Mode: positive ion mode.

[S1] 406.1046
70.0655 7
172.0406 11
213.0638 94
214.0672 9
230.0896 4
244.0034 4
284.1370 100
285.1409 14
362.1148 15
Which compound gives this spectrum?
Ion formula probably C16H21N3NaO6S+. Class: Carboxylic acids and derivatives. Observed at 0.5 min.
Peaks:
m/z 70.0655 C4H8N+
m/z 172.0406 C5H11NNaO2S+
m/z 213.0638 C10H10N2NaO2+ (C6H11NO4S lost)
m/z 230.0896 C10H13N3NaO2+ (C6H8O4S lost)
m/z 284.1370 C14H19N3NaO2+ (C2H2O4S lost)
m/z 362.1148 C15H21N3NaO4S+ (CO2 lost)
Ranked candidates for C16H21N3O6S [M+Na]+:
amoxicilloic acid, CC1(C)SC(C(NC(=O)C(N)c2ccc(O)cc2)C(=O)O)NC1C(=O)O, p=0.45
none of these, p=0.55

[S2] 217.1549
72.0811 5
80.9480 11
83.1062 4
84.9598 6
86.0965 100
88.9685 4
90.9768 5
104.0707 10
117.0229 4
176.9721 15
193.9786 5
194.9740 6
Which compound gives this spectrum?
Ion formula C10H21N2O3+; adduct and structure open. A better scan would help confirm this. Observed at 1.3 min.
Peaks:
m/z 72.0811 C4H10N+ (C6H11NO3 lost)
m/z 86.0965 C5H12N+ (C5H9NO3 lost)
m/z 104.0707 C4H10NO2+ (C6H11NO lost)

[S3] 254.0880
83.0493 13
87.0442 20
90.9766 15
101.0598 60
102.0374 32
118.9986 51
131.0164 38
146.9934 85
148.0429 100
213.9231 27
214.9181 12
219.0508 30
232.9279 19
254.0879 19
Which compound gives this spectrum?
Mass differences fit H2O + NH3 to 219.0508. By mass alone: 87.0442 C4H7O2+. Observed at 1.8 min.

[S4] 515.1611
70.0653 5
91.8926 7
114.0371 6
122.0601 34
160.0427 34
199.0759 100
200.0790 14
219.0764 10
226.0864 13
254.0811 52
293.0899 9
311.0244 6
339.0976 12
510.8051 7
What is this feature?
Candidate ion formulas, none certain: C27H28N2NaO5S+ (score 0.20, explains 79%). By mass alone: 122.0601 C7H8NO+, 70.0653 C4H8N+. Observed at 1.9 min.

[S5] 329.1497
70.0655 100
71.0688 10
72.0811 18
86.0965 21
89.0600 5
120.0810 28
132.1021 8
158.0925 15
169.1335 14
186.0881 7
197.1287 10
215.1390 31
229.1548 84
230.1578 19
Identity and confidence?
Ion formula probably C18H21N2O4+. Observed at 2.2 min.
Peaks:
m/z 70.0655 C4H8N+
m/z 72.0811 C4H10N+
m/z 86.0965 C5H12N+
m/z 120.0810 C8H10N+
m/z 132.1021 C6H14NO2+ (C12H7NO2 lost)
m/z 197.1287 C10H17N2O2+ (C8H4O2 lost)

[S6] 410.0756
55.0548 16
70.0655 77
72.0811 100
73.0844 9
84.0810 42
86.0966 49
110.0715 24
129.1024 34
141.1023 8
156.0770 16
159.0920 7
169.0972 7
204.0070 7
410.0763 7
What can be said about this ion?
Candidate ion formulas, none certain: C18H21ClN3O2S2+ (score 0.33, explains 91%). By mass alone: 169.0972 C8H13N2O2+, 159.0920 C10H11N2+, 156.0770 C6H10N3O2+, 141.1023 C7H13N2O+, 129.1024 C6H13N2O+, 110.0715 C5H8N3+, 86.0966 C5H12N+, 84.0810 C5H10N+, 72.0811 C4H10N+, 70.0655 C4H8N+, 55.0548 C4H7+. Observed at 2.4 min.

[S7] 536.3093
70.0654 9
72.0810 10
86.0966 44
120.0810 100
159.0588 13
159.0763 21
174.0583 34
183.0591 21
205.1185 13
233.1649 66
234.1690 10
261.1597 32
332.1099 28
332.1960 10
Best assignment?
Likely formula C26H41N5O7 ([M+H]+, ion C26H42N5O7+). Class: Carboxylic acids and derivatives. A better scan would help confirm this. Observed at 2.8 min.
Peaks:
m/z 70.0654 C4H8N+
m/z 72.0810 C4H10N+
m/z 86.0966 C5H12N+
m/z 120.0810 C8H10N+
m/z 159.0763 C6H11N2O3+
m/z 205.1185 C8H17N2O4+
m/z 233.1649 C14H21N2O+
m/z 261.1597 C15H21N2O2+

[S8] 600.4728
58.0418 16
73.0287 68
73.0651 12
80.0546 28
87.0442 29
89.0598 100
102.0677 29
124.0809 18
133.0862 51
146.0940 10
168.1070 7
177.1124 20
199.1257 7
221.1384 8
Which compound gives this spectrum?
By mass alone: 133.0862 C6H13O3+, 89.0598 C4H9O2+, 87.0442 C4H7O2+, 73.0651 C4H9O+, 73.0287 C3H5O2+. Observed at 4.1 min.

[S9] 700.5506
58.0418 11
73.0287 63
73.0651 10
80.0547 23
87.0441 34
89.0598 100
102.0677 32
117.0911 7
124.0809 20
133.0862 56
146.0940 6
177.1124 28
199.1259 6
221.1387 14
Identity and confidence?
By mass alone: 133.0862 C6H13O3+, 117.0911 C6H13O2+, 89.0598 C4H9O2+, 87.0441 C4H7O2+, 73.0651 C4H9O+, 73.0287 C3H5O2+. Observed at 4.2 min.

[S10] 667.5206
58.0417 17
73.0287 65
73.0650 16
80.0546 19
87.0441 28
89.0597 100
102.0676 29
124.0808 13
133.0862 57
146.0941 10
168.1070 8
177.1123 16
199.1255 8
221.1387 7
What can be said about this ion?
By mass alone: 133.0862 C6H13O3+, 89.0597 C4H9O2+, 87.0441 C4H7O2+, 73.0650 C4H9O+, 73.0287 C3H5O2+. Observed at 4.2 min.

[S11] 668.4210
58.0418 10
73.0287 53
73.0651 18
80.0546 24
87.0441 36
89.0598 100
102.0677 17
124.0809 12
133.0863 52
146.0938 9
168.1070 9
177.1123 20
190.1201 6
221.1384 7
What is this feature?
By mass alone: 133.0863 C6H13O3+, 89.0598 C4H9O2+, 87.0441 C4H7O2+, 73.0651 C4H9O+, 73.0287 C3H5O2+. Observed at 4.2 min.

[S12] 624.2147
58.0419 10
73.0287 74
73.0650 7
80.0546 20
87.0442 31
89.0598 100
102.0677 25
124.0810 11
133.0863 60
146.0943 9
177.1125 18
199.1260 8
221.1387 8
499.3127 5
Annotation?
By mass alone: 133.0863 C6H13O3+, 89.0598 C4H9O2+, 87.0442 C4H7O2+, 73.0650 C4H9O+, 73.0287 C3H5O2+. Observed at 4.3 min.

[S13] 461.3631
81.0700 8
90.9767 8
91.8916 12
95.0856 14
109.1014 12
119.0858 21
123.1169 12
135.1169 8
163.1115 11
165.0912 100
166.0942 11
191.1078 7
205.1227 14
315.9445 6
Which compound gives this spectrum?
Likely formula C29H48O4 ([M+H]+, ion C29H49O4+). Class: Prenol lipids. Observed at 5.0 min.
Peaks:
m/z 81.0700 C6H9+
m/z 95.0856 C7H11+
m/z 109.1014 C8H13+
m/z 119.0858 C9H11+
m/z 123.1169 C9H15+
m/z 135.1169 C10H15+
m/z 163.1115 C11H15O+
m/z 165.0912 C10H13O2+
m/z 191.1078 C12H15O2+
m/z 205.1227 C13H17O2+
Ranked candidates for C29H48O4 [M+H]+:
13'-carboxy-alpha-tocopherol, Cc1c(C)c2c(c(C)c1O)CCC(C)(CCCC(C)CCCC(C)CCCC(C)C(=O)O)O2, p=0.32
none of these, p=0.68

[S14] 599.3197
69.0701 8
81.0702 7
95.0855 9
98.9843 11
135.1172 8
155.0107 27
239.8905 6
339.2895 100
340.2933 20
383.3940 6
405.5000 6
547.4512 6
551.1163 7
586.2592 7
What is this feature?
Probably LPI 18:1, C27H51O12P, as [M+H]+. Observed at 5.5 min.
Peaks:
m/z 69.0701 C5H9+
m/z 81.0702 C6H9+
m/z 95.0855 C7H11+
m/z 98.9843 H4O4P+
m/z 135.1172 C10H15+
m/z 155.0107 C3H8O5P+
m/z 339.2895 C21H39O3+

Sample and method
Source: Homo sapiens
Mass spectrometer: Q Exactive
Preparation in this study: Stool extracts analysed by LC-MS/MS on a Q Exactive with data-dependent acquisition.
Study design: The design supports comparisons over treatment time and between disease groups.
Clinical group: ulcerative colitis
Material: feces
Time: week 3
Data set: Untargeted Metabolomics Samples UCSD
Keywords: untargeted metabolomics, LCMS
